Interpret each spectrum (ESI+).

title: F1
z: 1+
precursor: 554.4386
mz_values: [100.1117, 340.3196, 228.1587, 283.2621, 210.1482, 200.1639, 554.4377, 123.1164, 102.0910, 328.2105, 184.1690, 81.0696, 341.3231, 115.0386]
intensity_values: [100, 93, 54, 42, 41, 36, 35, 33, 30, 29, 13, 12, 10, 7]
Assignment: Formula candidates: C32H60NO6+ (score 0.50, explains 89%). Under C32H60NO6+: fragment formulas: 340.3196 C21H42NO2+, 328.2105 C17H30NO5+, 283.2621 C18H35O2+, 228.1587 C12H22NO3+, 210.1482 C12H20NO2+, 200.1639 C11H22NO2+, 184.1690 C11H22NO+, 123.1164 C9H15+, 115.0386 C5H7O3+, 81.0696 C6H9+. Eluted at 479 s.

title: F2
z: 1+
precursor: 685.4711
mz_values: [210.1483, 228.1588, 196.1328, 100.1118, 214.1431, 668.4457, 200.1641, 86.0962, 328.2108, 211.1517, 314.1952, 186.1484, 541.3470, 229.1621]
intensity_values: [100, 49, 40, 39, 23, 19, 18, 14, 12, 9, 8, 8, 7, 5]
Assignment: Likely formula C35H61N3O9 ([M+NH4]+, ion C35H65N4O9+). Confidence 1.00. Eluted at 480 s.
Possible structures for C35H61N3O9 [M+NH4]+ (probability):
  Enniatin A1, CCC(C)C1C(=O)OC(C(C)C)C(=O)N(C)C(C(C)CC)C(=O)OC(C(C)C)C(=O)N(C)C(C(C)C)C(=O)OC(C(C)C)C(=O)N1C 0.10
  CCC(C)C1C(=O)OC(C(C)C)C(=O)N(C)C(CC(C)C)C(=O)OC(C(C)C)C(=O)N(C)C(C(C)C)C(=O)OC(C(C)C)C(=O)N1C 0.03
  something else 0.87
Fragment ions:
  668.4457 C35H62N3O9+
  541.3470 C28H49N2O8+
  328.2108 C17H30NO5+
  314.1952 C16H28NO5+
  228.1588 C12H22NO3+
  214.1431 C11H20NO3+
  210.1483 C12H20NO2+
  200.1641 C11H22NO2+
  196.1328 C11H18NO2+
  186.1484 C10H20NO2+
  100.1118 C6H14N+
  86.0962 C5H12N+

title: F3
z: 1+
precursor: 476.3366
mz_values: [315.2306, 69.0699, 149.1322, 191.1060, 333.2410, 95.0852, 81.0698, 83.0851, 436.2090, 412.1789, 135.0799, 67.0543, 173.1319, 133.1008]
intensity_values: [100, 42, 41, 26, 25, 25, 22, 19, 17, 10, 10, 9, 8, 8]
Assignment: Tentatively Chaxine B, CC(C)C(C)C=CC(C)C1CCC2C(=CC(=O)OC3(C)CCC(O)CC3=O)C(=O)CCC21C or a related isomer (C28H42O5, [M+NH4]+). Confidence 0.51. Eluted at 480 s.
Possible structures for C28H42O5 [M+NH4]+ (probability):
  Chaxine B, CC(C)C(C)C=CC(C)C1CCC2C(=CC(=O)OC3(C)CCC(O)CC3=O)C(=O)CCC21C 0.41
  CC(C)C(C)C=CC(C)C1CCC2C(=CC(=O)OC3CCC(C)(O)C(=O)C3)C(=O)CCC21C 0.06
  something else 0.53
Fragment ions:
  333.2410 C21H33O3+
  315.2306 C21H31O2+
  191.1060 C12H15O2+
  173.1319 C13H17+
  149.1322 C11H17+
  135.0799 C9H11O+
  133.1008 C10H13+
  95.0852 C7H11+
  83.0851 C6H11+
  81.0698 C6H9+
  69.0699 C5H9+
  67.0543 C5H7+

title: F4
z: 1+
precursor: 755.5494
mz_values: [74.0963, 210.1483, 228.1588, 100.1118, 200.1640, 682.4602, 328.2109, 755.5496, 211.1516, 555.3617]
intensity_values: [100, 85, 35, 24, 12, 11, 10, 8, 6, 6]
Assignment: Low-mass fragments fit 100.1118 C6H14N+, 74.0963 C4H12N+. Formula candidates: C40H75N4O9+ (score 0.12, explains 84%). Eluted at 482 s.

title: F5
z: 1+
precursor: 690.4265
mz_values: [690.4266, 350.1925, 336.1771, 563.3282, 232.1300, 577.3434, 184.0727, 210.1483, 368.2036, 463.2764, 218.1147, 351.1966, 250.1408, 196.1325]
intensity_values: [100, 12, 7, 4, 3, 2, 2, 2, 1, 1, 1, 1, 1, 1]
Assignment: Likely formula C35H61N3O9 ([M+Na]+, ion C35H61N3NaO9+). Confidence 0.91. Eluted at 482 s.
Possible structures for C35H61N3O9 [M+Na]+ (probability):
  Enniatin A1, CCC(C)C1C(=O)OC(C(C)C)C(=O)N(C)C(C(C)CC)C(=O)OC(C(C)C)C(=O)N(C)C(C(C)C)C(=O)OC(C(C)C)C(=O)N1C 0.33
  CCC(C)C1OC(=O)C(C(C)C)N(C)C(=O)C(C(C)C)OC(=O)C(CC(C)C)N(C)C(=O)C(C(C)C)OC(=O)C(C(C)C)N(C)C1=O 0.08
  CCC(C)C1C(=O)OC(C(C)C)C(=O)N(C)C(CC(C)C)C(=O)OC(C(C)C)C(=O)N(C)C(C(C)C)C(=O)OC(C(C)C)C(=O)N1C 0.06
  Enniatin E, CCC(C)C1C(=O)OC(C(C)C)C(=O)N(C)C(C(C)C)C(=O)OC(C(C)C)C(=O)N(C)C(CC(C)C)C(=O)OC(C(C)C)C(=O)N1C 0.05
  something else 0.48
Fragment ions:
  690.4266 C35H61N3NaO9+ (precursor)
  577.3434 C29H50N2NaO8+
  563.3282 C28H48N2NaO8+
  463.2764 C23H40N2NaO6+
  368.2036 C17H31NNaO6+
  336.1771 C16H27NNaO5+
  250.1408 C12H21NNaO3+
  232.1300 C12H19NNaO2+
  218.1147 C11H17NNaO2+
  210.1483 C12H20NO2+
  196.1325 C11H18NO2+
  184.0727 C10H11NNaO+

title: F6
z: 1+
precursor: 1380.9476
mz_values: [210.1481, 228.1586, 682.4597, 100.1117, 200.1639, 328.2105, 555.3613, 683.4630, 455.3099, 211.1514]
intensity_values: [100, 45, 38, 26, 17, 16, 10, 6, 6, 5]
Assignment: Likely Enniatin A, CCC(C)C1C(=O)OC(C(C)C)C(=O)N(C)C(C(C)CC)C(=O)OC(C(C)C)C(=O)N(C)C(C(C)CC)C(=O)OC(C(C)C)C(=O)N1C or a close isomer (C36H63N3O9, [2M+NH4]+). Another ion of the same compound would help confirm this. Confidence 0.83. Eluted at 482 s.
Fragment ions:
  455.3099 C24H43N2O6+
  328.2105 C17H30NO5+
  228.1586 C12H22NO3+
  210.1481 C12H20NO2+
  200.1639 C11H22NO2+
  100.1117 C6H14N+

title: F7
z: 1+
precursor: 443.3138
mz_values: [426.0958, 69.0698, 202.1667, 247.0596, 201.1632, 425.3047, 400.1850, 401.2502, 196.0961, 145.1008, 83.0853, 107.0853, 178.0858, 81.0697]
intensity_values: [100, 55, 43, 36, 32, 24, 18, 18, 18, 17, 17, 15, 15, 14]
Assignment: Ion formula probably C28H43O4+. Much of the strong signal is not assigned to this ion. Eluted at 484 s.

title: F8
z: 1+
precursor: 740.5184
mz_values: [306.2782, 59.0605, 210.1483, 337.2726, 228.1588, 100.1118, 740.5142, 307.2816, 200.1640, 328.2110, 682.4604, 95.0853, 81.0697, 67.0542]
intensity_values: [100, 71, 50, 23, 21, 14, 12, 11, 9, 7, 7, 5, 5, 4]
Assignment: Tentatively LNAPE 18:2/N-18:2, CCCCCC=CCC=CCCCCCCCC(=O)NCCOP(=O)(O)OCC(O)COC(=O)CCCCCCCC=CCC=CCCCCC or a related isomer (C41H74NO8P, [M+H]+). This scan alone may not settle the call. Confidence 0.52. Eluted at 485 s.
Possible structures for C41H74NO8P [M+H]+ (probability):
  LNAPE 18:2/N-18:2, CCCCCC=CCC=CCCCCCCCC(=O)NCCOP(=O)(O)OCC(O)COC(=O)CCCCCCCC=CCC=CCCCCC 0.52
  something else 0.48
Fragment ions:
  740.5142 C41H75NO8P+ (precursor)
  337.2726 C21H37O3+
  328.2110 C17H30NO5+
  306.2782 C20H36NO+
  228.1588 C12H22NO3+
  210.1483 C12H20NO2+
  200.1640 C11H22NO2+
  100.1118 C6H14N+
  95.0853 C7H11+
  81.0697 C6H9+
  67.0542 C5H7+

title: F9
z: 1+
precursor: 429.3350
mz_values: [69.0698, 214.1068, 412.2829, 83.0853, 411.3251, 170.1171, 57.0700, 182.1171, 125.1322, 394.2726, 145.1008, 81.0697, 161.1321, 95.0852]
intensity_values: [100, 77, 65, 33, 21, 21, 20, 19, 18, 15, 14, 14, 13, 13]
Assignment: Likely formula C28H44O3 ([M+H]+, ion C28H45O3+). Confidence 0.76. Eluted at 486 s.
Possible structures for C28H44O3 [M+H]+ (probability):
  Ergosterol peroxide, CC(C)C(C)C=CC(C)C1CCC2C1(C)CCC1C23C=CC2(CC(O)CCC12C)OO3 0.16
  3beta,5alpha-dihydroxyergosta-7,22-dien-6-one, CC(C)C(C)C=CC(C)C1CCC2C3=CC(=O)C4(O)CC(O)CCC4(C)C3CCC21C 0.06
  something else 0.78
Fragment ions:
  411.3251 C28H43O2+
  161.1321 C12H17+
  145.1008 C11H13+
  125.1322 C9H17+
  95.0852 C7H11+
  83.0853 C6H11+
  81.0697 C6H9+
  69.0698 C5H9+
  57.0700 C4H9+

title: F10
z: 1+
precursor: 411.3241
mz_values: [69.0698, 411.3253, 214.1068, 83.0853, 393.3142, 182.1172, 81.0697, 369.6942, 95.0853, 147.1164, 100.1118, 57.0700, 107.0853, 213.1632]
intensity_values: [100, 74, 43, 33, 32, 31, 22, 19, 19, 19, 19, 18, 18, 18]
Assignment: Ion formula C28H43O2+; adduct and structure open. This scan alone may not settle the call. Confidence 0.98. Eluted at 486 s.
Fragment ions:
  411.3253 C28H43O2+ (precursor)
  393.3142 C28H41O+
  213.1632 C16H21+
  147.1164 C11H15+
  107.0853 C8H11+
  95.0853 C7H11+
  83.0853 C6H11+
  81.0697 C6H9+
  69.0698 C5H9+
  57.0700 C4H9+

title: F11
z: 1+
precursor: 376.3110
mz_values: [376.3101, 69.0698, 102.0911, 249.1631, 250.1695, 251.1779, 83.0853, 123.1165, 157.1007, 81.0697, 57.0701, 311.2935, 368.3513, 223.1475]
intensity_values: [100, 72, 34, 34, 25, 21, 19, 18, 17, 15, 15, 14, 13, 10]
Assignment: Low-mass fragments fit 157.1007 C12H13+, 123.1165 C9H15+, 102.0911 C5H12NO+, 83.0853 C6H11+, 81.0697 C6H9+, 69.0698 C5H9+, 57.0701 C4H9+. Eluted at 486 s.

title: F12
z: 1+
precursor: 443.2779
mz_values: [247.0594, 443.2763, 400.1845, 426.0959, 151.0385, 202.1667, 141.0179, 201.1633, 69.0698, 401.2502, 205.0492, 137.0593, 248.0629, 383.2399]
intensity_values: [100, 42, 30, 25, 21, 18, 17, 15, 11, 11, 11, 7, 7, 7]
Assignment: Ion formula probably C27H39O5+. Confidence 0.70. Eluted at 487 s.
Fragment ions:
  443.2763 C27H39O5+ (precursor)
  247.0594 C13H11O5+
  205.0492 C11H9O4+
  201.1633 C15H21+
  151.0385 C8H7O3+
  141.0179 C6H5O4+
  137.0593 C8H9O2+
  69.0698 C5H9+

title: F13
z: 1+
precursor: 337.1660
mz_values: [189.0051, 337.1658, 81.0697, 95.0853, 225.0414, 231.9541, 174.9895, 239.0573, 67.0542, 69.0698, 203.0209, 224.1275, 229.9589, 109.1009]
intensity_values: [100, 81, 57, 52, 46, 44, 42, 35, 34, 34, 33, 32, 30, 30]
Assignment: Likely metal adduct ion. Confidence 0.54. Eluted at 488 s.

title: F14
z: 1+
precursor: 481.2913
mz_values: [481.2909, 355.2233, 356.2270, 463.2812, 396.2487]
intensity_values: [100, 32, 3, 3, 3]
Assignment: Likely formula C28H42O5 ([M+Na]+, ion C28H42NaO5+). Confidence 0.83. Eluted at 489 s.
Possible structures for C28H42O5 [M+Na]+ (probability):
  Chaxine B, CC(C)C(C)C=CC(C)C1CCC2C(=CC(=O)OC3(C)CCC(O)CC3=O)C(=O)CCC21C 0.30
  CC(C)C(C)C=CC(C)C1CCC2C(=CC(=O)OC3CCC(C)(O)C(=O)C3)C(=O)CCC21C 0.05
  something else 0.65
Fragment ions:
  481.2909 C28H42NaO5+ (precursor)
  463.2812 C28H40NaO4+
  355.2233 C21H32NaO3+

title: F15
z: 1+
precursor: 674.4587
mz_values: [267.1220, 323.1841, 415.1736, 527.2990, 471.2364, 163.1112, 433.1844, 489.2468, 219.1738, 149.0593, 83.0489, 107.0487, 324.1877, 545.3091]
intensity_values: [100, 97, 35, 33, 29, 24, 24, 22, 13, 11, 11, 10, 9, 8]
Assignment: Likely CC(C)(C)c1cc(CCC(=O)OCC(CO)(CO)COC(=O)CCc2cc(C(C)(C)C)c(O)c(C(C)(C)C)c2)cc(C(C)(C)C)c1O (C39H60O8, [M+NH4]+). Confidence 0.77. Eluted at 490 s.
Possible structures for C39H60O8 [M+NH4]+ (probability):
  CC(C)(C)c1cc(CCC(=O)OCC(CO)(CO)COC(=O)CCc2cc(C(C)(C)C)c(O)c(C(C)(C)C)c2)cc(C(C)(C)C)c1O 0.77
  something else 0.23
Fragment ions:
  545.3091 C31H45O8+
  489.2468 C27H37O8+
  433.1844 C23H29O8+
  323.1841 C18H27O5+
  267.1220 C14H19O5+
  219.1738 C15H23O+
  163.1112 C11H15O+
  149.0593 C9H9O2+
  107.0487 C7H7O+ hydroxybenzyl
  83.0489 C5H7O+

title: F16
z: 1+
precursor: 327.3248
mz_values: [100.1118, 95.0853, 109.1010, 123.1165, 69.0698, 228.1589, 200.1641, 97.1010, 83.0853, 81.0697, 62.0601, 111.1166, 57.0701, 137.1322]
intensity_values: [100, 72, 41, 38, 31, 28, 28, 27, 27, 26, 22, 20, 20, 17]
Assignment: Likely formula C21H42O2 ([M+H]+, ion C21H43O2+). Confidence 0.87. Eluted at 491 s.
Fragment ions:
  137.1322 C10H17+
  123.1165 C9H15+
  111.1166 C8H15+
  109.1010 C8H13+
  97.1010 C7H13+
  95.0853 C7H11+
  83.0853 C6H11+
  81.0697 C6H9+
  69.0698 C5H9+
  57.0701 C4H9+

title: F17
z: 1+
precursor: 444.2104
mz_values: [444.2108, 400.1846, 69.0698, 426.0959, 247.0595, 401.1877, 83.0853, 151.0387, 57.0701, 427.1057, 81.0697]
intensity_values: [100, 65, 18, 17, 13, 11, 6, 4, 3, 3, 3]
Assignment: Low-mass fragments fit 83.0853 C6H11+, 69.0698 C5H9+, 57.0701 C4H9+. Eluted at 491 s.

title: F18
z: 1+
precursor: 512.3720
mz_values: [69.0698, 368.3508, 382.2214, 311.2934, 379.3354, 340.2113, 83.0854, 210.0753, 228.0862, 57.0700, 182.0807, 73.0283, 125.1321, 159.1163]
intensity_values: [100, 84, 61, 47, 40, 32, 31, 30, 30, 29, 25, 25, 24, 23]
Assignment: Likely formula C32H49NO4 ([M+H]+, ion C32H50NO4+). This scan alone may not settle the call. Confidence 0.71. Eluted at 491 s.
Possible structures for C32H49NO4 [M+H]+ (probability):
  1-(ergostan-3beta-yl)-aspartate, CC(C)C(C)C=CC(C)C1CCC2C3=CC=C4CC(OC(=O)C(N)CC(=O)O)CCC4(C)C3CCC21C 0.21
  something else 0.79
Fragment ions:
  379.3354 C28H43+
  311.2934 C20H39O2+
  210.0753 C10H12NO4+
  182.0807 C9H12NO3+
  159.1163 C12H15+
  125.1321 C9H17+
  83.0854 C6H11+
  73.0283 C3H5O2+
  69.0698 C5H9+
  57.0700 C4H9+

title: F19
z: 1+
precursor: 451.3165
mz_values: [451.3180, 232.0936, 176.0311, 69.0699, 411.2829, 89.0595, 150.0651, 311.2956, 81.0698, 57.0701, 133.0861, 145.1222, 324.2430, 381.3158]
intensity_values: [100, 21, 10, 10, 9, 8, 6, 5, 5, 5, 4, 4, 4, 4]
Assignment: Ion formula probably C28H44NaO3+. This scan alone may not settle the call. Eluted at 492 s.

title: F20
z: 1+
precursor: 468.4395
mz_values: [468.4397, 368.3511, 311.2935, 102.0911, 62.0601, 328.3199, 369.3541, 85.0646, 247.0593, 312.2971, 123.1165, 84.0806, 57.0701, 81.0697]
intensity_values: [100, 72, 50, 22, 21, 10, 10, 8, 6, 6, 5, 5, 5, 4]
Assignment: Likely CCCCCCCCCCCCCCCCCC(=O)OCCN1C(C)(C)CC(O)CC1(C)C or a close isomer (C29H57NO3, [M+H]+). Confidence 0.71. Eluted at 492 s.
Possible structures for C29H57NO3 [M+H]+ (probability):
  CCCCCCCCCCCCCCCCCC(=O)OCCN1C(C)(C)CC(O)CC1(C)C 0.71
  something else 0.29
Fragment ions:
  468.4397 C29H58NO3+ (precursor)
  368.3511 C23H46NO2+
  328.3199 C20H42NO2+
  311.2935 C20H39O2+
  123.1165 C9H15+
  102.0911 C5H12NO+
  85.0646 C5H9O+
  84.0806 C5H10N+
  81.0697 C6H9+
  62.0601 C2H8NO+
  57.0701 C4H9+

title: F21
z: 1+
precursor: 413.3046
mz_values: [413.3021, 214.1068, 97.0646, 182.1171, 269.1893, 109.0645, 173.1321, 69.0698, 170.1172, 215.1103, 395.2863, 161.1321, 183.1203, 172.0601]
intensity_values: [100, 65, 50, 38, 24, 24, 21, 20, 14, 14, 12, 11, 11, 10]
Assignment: Ion formula probably C27H41O3+. Confidence 0.57. Eluted at 493 s.
Possible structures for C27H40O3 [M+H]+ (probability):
  spirost-4-en-3-one, CC1CCC2(OC1)OC1CC3C4CCC5=CC(=O)CCC5(C)C4CCC3(C)C1C2C 0.44
  something else 0.56
Fragment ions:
  413.3021 C27H41O3+ (precursor)
  269.1893 C19H25O+
  173.1321 C13H17+
  161.1321 C12H17+
  109.0645 C7H9O+
  97.0646 C6H9O+
  69.0698 C5H9+

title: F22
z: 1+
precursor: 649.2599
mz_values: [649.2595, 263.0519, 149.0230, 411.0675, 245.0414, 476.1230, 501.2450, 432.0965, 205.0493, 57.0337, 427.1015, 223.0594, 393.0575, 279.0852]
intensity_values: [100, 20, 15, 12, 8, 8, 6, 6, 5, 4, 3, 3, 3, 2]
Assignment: Likely formula C34H42O11 ([M+Na]+, ion C34H42NaO11+). Confidence 0.76. Eluted at 493 s.
Fragment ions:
  649.2595 C34H42NaO11+ (precursor)
  501.2450 C26H38NaO8+
  427.1015 C22H19O9+
  411.0675 C19H16NaO9+
  393.0575 C19H14NaO8+
  279.0852 C14H15O6+
  263.0519 C11H12NaO6+
  245.0414 C11H10NaO5+
  223.0594 C11H11O5+
  205.0493 C11H9O4+
  149.0230 C8H5O3+
  57.0337 C3H5O+

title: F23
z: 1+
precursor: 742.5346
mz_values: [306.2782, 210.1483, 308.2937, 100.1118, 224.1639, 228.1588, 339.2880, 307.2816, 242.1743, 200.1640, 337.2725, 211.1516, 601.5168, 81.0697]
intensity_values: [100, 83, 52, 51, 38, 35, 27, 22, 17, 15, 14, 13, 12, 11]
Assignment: Likely LNAPE 18:1/N-18:2, CCCCCC=CCC=CCCCCCCCC(=O)NCCOP(=O)(O)OCC(O)COC(=O)CCCCCCCC=CCCCCCCCC or a close isomer (C41H76NO8P, [M+H]+). Class: Glycerophospholipids. Confidence 0.71. Eluted at 497 s.
Possible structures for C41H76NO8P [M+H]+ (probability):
  LNAPE 18:1/N-18:2, CCCCCC=CCC=CCCCCCCCC(=O)NCCOP(=O)(O)OCC(O)COC(=O)CCCCCCCC=CCCCCCCCC 0.18
  something else 0.82
Fragment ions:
  601.5168 C39H69O4+
  339.2880 C21H39O3+
  337.2725 C21H37O3+
  308.2937 C20H38NO+
  306.2782 C20H36NO+
  242.1743 C13H24NO3+
  228.1588 C12H22NO3+
  224.1639 C13H22NO2+
  210.1483 C12H20NO2+
  200.1640 C11H22NO2+
  100.1118 C6H14N+
  81.0697 C6H9+

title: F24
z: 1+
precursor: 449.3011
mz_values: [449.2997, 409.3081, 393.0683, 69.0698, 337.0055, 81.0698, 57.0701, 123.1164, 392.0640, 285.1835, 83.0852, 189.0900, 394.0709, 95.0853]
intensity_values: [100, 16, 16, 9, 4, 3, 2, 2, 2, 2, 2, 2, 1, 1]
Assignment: Ion formula probably C28H42NaO3+. Confidence 0.59. Eluted at 497 s.
Fragment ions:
  449.2997 C28H42NaO3+ (precursor)
  285.1835 C19H25O2+
  189.0900 C12H13O2+
  123.1164 C9H15+
  95.0853 C7H11+
  83.0852 C6H11+
  81.0698 C6H9+
  69.0698 C5H9+
  57.0701 C4H9+

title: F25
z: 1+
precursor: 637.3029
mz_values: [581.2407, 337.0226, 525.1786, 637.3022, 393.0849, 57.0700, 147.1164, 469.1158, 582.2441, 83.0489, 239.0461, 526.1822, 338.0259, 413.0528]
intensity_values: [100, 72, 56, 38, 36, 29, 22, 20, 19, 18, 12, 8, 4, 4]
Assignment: Ion formula probably C33H51O8P2+. Confidence 0.58. Eluted at 497 s.
Possible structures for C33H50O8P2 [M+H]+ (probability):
  CC(C)(C)c1ccc(OP2(=O)OCC3(CO2)COP(=O)(Oc2ccc(C(C)(C)C)cc2C(C)(C)C)OC3)c(C(C)(C)C)c1 0.47
  something else 0.53
Fragment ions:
  637.3022 C33H51O8P2+ (precursor)
  581.2407 C29H43O8P2+
  525.1786 C25H35O8P2+
  469.1158 C21H27O8P2+
  413.0528 C17H19O8P2+
  393.0849 C15H23O8P2+
  337.0226 C11H15O8P2+
  239.0461 C11H12O4P+
  147.1164 C11H15+
  83.0489 C5H7O+
  57.0700 C4H9+

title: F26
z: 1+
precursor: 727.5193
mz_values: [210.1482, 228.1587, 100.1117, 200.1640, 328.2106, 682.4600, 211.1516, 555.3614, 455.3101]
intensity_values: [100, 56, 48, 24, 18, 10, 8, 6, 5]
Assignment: Ion formula probably C38H71N4O9+. Confidence 0.59. Eluted at 499 s.
Fragment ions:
  682.4600 C36H64N3O9+
  555.3614 C29H51N2O8+
  455.3101 C24H43N2O6+
  328.2106 C17H30NO5+
  228.1587 C12H22NO3+
  210.1482 C12H20NO2+
  200.1640 C11H22NO2+
  100.1117 C6H14N+

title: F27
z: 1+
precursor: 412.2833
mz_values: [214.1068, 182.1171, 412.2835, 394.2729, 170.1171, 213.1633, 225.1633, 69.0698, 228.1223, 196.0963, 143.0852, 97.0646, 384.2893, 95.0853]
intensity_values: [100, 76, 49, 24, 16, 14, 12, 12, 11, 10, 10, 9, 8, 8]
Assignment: Ion formula C26H38NO3+; adduct and structure open. Confidence 0.99. Eluted at 500 s.
Fragment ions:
  412.2835 C26H38NO3+ (precursor)
  394.2729 C26H36NO2+
  384.2893 C25H38NO2+
  225.1633 C17H21+
  213.1633 C16H21+
  196.0963 C10H14NO3+
  182.1171 C10H16NO2+
  170.1171 C9H16NO2+
  143.0852 C11H11+
  97.0646 C6H9O+
  95.0853 C7H11+
  69.0698 C5H9+

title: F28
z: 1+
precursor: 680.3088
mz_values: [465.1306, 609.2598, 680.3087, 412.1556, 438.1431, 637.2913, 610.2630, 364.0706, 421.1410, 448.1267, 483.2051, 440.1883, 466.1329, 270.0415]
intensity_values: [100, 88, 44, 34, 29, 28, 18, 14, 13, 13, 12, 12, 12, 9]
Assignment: No annotation. Eluted at 500 s.

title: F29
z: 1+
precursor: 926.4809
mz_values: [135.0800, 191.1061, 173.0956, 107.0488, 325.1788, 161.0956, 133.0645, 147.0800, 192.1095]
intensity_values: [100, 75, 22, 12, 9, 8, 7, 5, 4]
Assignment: [M+NH4]+ of C57H64O10; best candidate, uncertain: CC(C)(c1ccc(OCC(O)COc2ccc(C(C)(C)c3ccc(OCC4CO4)cc3)cc2)cc1)c1ccc(OCC(O)COc2ccc(C(C)(C)c3ccc(OCC4CO4)cc3)cc2)cc1. Confidence 0.65. Eluted at 501 s.
Possible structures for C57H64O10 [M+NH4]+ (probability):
  CC(C)(c1ccc(OCC(O)COc2ccc(C(C)(C)c3ccc(OCC4CO4)cc3)cc2)cc1)c1ccc(OCC(O)COc2ccc(C(C)(C)c3ccc(OCC4CO4)cc3)cc2)cc1 0.65
  something else 0.35
Fragment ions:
  325.1788 C21H25O3+
  191.1061 C12H15O2+
  173.0956 C12H13O+
  161.0956 C11H13O+
  147.0800 C10H11O+
  135.0800 C9H11O+
  133.0645 C9H9O+
  107.0488 C7H7O+

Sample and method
Organism or sample type: Alternaria
MS platform: Q Exactive
Material: fungal culture extract
Extract: ethyl acetate
Method: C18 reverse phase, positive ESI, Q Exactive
Time: 3 weeks
Title: Chemical and Genetic Fungal Diversity
